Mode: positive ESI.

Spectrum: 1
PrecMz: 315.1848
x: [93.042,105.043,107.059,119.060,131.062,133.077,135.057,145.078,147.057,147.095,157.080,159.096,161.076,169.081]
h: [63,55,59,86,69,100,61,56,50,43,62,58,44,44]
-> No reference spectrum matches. Formula: undetermined. Low-mass fragments fit 119.060 C7H7N2+. Retention time: 239 s.

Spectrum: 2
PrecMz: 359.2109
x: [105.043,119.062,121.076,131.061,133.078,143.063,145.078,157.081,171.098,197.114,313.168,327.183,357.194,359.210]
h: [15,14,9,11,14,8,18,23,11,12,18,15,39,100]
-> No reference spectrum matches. Formula: undetermined. Losses from the precursor: CH4O to 327.183, C2H6O to 313.168. Low-mass fragments fit 131.061 C8H7N2+. Retention time: 244 s.

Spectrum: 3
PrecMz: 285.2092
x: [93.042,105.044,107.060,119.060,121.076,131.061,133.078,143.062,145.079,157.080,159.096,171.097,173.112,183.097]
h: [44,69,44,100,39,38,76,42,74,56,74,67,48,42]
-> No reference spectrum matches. Formula: undetermined. Retention time: 242 s.

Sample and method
Sample origin: Sarcophyton glaucum
Instrument: maXis
Sample metadata: method: C18 reverse phase, ESI positive, maXis; material: soft coral tissue, dried; extract: dichloromethane-methanol (1:1); latitude and longitude as deposited: 6.98 N, 134.22 E; genotype: clade F
Study: Sarcophyton coral samples from Palau
Accession: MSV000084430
